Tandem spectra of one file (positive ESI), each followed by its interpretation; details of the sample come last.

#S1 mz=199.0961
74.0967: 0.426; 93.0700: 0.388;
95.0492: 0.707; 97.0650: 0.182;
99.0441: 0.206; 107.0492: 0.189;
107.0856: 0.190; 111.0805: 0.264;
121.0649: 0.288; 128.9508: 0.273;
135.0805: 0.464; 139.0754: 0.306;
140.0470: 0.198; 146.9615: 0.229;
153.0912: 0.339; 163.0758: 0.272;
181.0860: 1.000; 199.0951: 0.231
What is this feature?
Likely formula C10H14O4 ([M+H]+, ion C10H15O4+). It comes off at 1.2 min.
Fragment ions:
- m/z 199.0951 C10H15O4+ precursor
- m/z 181.0860 C10H13O3+
- m/z 163.0758 C10H11O2+
- m/z 153.0912 C9H13O2+
- m/z 140.0470 C7H8O3+•
- m/z 139.0754 C8H11O2+
- m/z 135.0805 C9H11O+
- m/z 121.0649 C8H9O+
- m/z 111.0805 C7H11O+
- m/z 107.0856 C8H11+
- m/z 107.0492 C7H7O+
- m/z 99.0441 C5H7O2+
- m/z 97.0650 C6H9O+
- m/z 95.0492 C6H7O+
- m/z 93.0700 C7H9+

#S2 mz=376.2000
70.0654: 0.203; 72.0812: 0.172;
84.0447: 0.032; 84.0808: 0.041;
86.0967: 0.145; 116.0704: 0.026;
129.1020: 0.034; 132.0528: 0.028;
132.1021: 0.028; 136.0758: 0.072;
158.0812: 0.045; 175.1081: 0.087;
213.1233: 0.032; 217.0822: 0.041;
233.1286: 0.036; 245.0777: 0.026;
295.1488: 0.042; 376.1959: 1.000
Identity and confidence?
By mass alone: 116.0704 C5H10NO2+, 86.0967 C5H12N+, 84.0808 C5H10N+, 84.0447 C4H6NO+, 72.0812 C4H10N+, 70.0654 C4H8N+. Often a marker: 86.0967 (leucine or isoleucine immonium), 84.0808 (lysine or pipecolate immonium), 84.0447 (glutamate or glutamine fragment); isomers are possible. No formula scored well. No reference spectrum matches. It comes off at 1.3 min.

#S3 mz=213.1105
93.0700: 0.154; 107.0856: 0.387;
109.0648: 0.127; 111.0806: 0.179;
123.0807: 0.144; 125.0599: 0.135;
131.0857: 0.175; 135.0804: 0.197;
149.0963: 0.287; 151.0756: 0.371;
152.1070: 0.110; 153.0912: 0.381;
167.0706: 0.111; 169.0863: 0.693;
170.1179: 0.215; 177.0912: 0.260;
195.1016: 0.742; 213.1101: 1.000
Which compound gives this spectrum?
Ion formula probably C9H18NaO4+. This spectrum alone may not be enough to confirm it. It comes off at 1.3 min.

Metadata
Species: Homo sapiens
Mass spectrometer: Q Exactive
Study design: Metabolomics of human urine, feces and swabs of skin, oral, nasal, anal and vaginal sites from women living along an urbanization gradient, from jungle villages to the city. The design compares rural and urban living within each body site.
This injection: method: C18 positive ESI, Q Exactive; material: vagina; extract: ethanol-water (9:1); clinical group: healthy
Title: Amerindians UrbanizationGradient
Tags: feces, urine, skin, urban
MassIVE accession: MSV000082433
